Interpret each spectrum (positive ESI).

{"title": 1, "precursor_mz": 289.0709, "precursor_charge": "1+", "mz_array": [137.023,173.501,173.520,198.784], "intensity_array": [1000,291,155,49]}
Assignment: C15H13O6+; most likely C15H12O6 as [M+H]+. No structure assigned. A better scan would help confirm this. Estimated probability 0.89. Retention 7.9 min.
Peaks: 137.023 = C7H5O3+ (loss of C8H8O3)

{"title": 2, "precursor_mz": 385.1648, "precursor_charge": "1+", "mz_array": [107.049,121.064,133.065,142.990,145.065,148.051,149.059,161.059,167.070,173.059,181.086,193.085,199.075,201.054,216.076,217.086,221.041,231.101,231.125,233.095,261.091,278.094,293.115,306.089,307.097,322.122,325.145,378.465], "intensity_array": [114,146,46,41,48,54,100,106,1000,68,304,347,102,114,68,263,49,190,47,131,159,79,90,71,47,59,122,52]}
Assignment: Best ion formula, uncertain: C22H25O6+. Estimated probability 0.60. Retention 8.3 min.
Ranked candidates: COc1cc(C=CC=CC=Cc2cc(OC)c(O)c(OC)c2)cc(OC)c1O as [M+H]+: 0.28; COCC=Cc1cc(OC)c2c(c1)C(CO)C(c1cc(OC)c(O)c(OC)c1)O2 as [M+H-H2O]+: 0.07; not listed: 0.65
Peaks: 107.049 = C7H7O+; 121.064 = C8H9O+; 133.065 = C9H9O+; 145.065 = C10H9O+; 149.059 = C9H9O2+; 161.059 = C10H9O2+; 167.070 = C9H11O3+; 173.059 = C11H9O2+; 181.086 = C10H13O3+; 193.085 = C11H13O3+ (loss of C11H12O3); 199.075 = C13H11O2+ (loss of C9H14O4); 201.054 = C12H9O3+ (loss of C10H16O3); 217.086 = C13H13O3+ (loss of C9H12O3); 231.101 = C14H15O3+ (loss of C8H10O3); 233.095 = C17H13O+ (loss of C5H12O5); 293.115 = C19H17O3+ (loss of C3H8O3)

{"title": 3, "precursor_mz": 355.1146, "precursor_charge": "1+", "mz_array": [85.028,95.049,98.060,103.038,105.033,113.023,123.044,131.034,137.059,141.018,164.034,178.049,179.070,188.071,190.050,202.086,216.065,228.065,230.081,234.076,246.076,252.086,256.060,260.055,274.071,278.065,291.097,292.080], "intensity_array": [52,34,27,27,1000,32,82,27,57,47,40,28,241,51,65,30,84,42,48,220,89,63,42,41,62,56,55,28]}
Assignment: Likely calcium adduct ion: CaC11H25NO9+. Estimated probability 0.58. Retention 8.7 min.

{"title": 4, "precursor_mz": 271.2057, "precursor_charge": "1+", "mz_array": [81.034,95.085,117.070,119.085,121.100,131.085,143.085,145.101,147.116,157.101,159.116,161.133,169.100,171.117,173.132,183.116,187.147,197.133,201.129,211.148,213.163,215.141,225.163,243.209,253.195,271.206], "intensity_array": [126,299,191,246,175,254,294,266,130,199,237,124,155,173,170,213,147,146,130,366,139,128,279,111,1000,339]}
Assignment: Ion formula C19H27O+; adduct and structure open. Estimated probability 1.00. Retention 7.9 min.
Peaks: 81.034 = C5H5O+ (loss of C14H22); 95.085 = C7H11+ (loss of C12H16O); 117.070 = C9H9+ (loss of C10H18O); 119.085 = C9H11+ (loss of C10H16O); 121.100 = C9H13+ (loss of C10H14O); 131.085 = C10H11+ (loss of C9H16O); 143.085 = C11H11+ (loss of C8H16O); 145.101 = C11H13+ (loss of C8H14O); 147.116 = C11H15+ (loss of C8H12O); 157.101 = C12H13+ (loss of C7H14O); 159.116 = C12H15+ (loss of C7H12O); 161.133 = C12H17+ (loss of C7H10O); 169.100 = C13H13+ (loss of C6H14O); 171.117 = C13H15+ (loss of C6H12O); 173.132 = C13H17+ (loss of C6H10O); 183.116 = C14H15+ (loss of C5H12O); 187.147 = C14H19+ (loss of C5H8O); 197.133 = C15H17+ (loss of C4H10O); 211.148 = C16H19+ (loss of C3H8O); 213.163 = C16H21+ (loss of C3H6O); 215.141 = C15H19O+ (loss of C4H8); 225.163 = C17H21+ (loss of C2H6O); 271.206 = C19H27O+ (precursor)

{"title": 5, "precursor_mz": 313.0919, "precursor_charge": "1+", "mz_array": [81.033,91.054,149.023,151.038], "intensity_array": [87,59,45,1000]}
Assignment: C14H17O8+; most likely C14H16O8 as [M+H]+. No structure assigned. Estimated probability 0.79. Retention 7.9 min.
Peaks: 81.033 = C5H5O+; 91.054 = C7H7+; 149.023 = C8H5O3+ (loss of C6H12O5); 151.038 = C8H7O3+ (loss of C6H10O5)

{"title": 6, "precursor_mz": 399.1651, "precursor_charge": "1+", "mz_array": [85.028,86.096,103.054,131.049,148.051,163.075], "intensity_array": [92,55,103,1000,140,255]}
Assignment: [M+H-H2O]+ of C19H28O10; a weak lead is COc1cc(C=CCO)ccc1OC(CO)COC1OC(CO)C(O)C(O)C1O or something close to it. Estimated probability 0.50. Retention 6.8 min.
Ranked candidates for C19H28O10 [M+H-H2O]+: COc1cc(C=CCO)ccc1OC(CO)COC1OC(CO)C(O)C(O)C1O: 0.14; COc1cc(C=CCOC(CO)COC2OC(CO)C(O)C(O)C2O)ccc1O: 0.04; not listed: 0.82
Peaks: 85.028 = C4H5O2+; 103.054 = C8H7+; 131.049 = C9H7O+; 148.051 = C9H8O2+•; 163.075 = C10H11O2+

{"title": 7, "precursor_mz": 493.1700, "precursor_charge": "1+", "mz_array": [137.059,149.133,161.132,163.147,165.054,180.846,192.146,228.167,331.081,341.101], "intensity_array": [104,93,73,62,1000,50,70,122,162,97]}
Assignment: Fragments with one fitting formula: 163.147 C12H19+, 161.132 C12H17+. Retention 10.1 min.

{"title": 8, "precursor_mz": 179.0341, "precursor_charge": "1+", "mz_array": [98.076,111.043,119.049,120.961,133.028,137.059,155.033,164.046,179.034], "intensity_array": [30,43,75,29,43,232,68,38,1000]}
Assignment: C9H7O4+; most likely C9H6O4 as [M+H]+. No structure assigned. Retention 6.9 min.

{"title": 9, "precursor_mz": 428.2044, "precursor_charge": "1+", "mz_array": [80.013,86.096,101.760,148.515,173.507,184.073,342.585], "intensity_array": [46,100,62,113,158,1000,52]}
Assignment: Tentatively the lipid LPC 9:1;O2 (C17H34NO9P, [M+H]+). Estimated probability 0.51. Retention 8.3 min.
Peaks: 80.013 = C4H2NO+; 86.096 = C5H12N+; 184.073 = C5H15NO4P+

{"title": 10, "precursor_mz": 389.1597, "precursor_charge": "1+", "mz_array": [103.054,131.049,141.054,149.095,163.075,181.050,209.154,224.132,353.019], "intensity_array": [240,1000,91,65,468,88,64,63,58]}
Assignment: C21H25O7+; most likely C21H24O7 as [M+H]+. No structure assigned. Estimated probability 0.71. Retention 8.1 min.
Peaks: 103.054 = C8H7+; 131.049 = C9H7O+; 141.054 = C7H9O3+; 149.095 = C10H13O+; 163.075 = C10H11O2+

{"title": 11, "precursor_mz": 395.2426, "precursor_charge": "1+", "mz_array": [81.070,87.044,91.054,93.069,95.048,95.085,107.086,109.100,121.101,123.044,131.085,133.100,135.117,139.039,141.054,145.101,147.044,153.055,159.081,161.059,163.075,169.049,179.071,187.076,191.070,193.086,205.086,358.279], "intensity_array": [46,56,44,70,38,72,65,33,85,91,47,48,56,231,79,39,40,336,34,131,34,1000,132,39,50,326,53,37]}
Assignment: C22H35O6+; most likely C22H34O6 as [M+H]+. No structure assigned. Estimated probability 0.81. Retention 9.9 min.
Peaks: 81.070 = C6H9+; 87.044 = C4H7O2+; 91.054 = C7H7+; 93.069 = C7H9+; 95.085 = C7H11+; 107.086 = C8H11+; 121.101 = C9H13+; 123.044 = C7H7O2+; 131.085 = C10H11+; 133.100 = C10H13+; 135.117 = C10H15+; 139.039 = C7H7O3+; 141.054 = C7H9O3+; 147.044 = C9H7O2+; 153.055 = C8H9O3+; 161.059 = C10H9O2+; 169.049 = C8H9O4+; 191.070 = C11H11O3+; 193.086 = C11H13O3+; 205.086 = C12H13O3+ (loss of C10H22O3)

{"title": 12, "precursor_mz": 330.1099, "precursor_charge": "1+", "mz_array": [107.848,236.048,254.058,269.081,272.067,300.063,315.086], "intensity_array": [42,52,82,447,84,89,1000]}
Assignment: Likely metal adduct ion. Estimated probability 0.59. Retention 7.3 min.

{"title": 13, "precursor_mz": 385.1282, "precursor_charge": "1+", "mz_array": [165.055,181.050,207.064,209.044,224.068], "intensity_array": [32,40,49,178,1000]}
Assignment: Best ion formula, uncertain: C21H21O7+. Estimated probability 0.62. Retention 7.8 min.
Peaks: 207.064 = C11H11O4+ (loss of C10H10O3); 209.044 = C10H9O5+ (loss of C11H12O2); 224.068 = C11H12O5+•

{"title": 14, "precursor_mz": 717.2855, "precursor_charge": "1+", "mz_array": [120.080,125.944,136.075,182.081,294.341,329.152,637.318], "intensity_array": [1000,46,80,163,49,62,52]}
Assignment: Fragments with one fitting formula: 136.075 C8H10NO+, 120.080 C8H10N+. Possible markers: 120.080 (phenylalanine immonium). Retention 7.0 min.

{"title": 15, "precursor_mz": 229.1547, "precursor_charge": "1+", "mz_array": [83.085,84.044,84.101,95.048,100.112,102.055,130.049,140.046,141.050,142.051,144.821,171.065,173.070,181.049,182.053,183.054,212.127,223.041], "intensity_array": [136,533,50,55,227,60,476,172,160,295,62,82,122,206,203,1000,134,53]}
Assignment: C11H21N2O3+; most likely C11H20N2O3 as [M+H]+. No structure assigned. Much of the strong signal is not assigned to this ion. Retention 7.0 min.

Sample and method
Instrument: Orbitrap Fusion
Preparation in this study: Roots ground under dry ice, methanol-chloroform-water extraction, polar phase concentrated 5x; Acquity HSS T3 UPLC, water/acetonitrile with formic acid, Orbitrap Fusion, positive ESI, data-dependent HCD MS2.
Run type: pooled QC
Method: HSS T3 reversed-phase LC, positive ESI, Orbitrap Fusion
Dataset: Sorghum Root Metabolomics
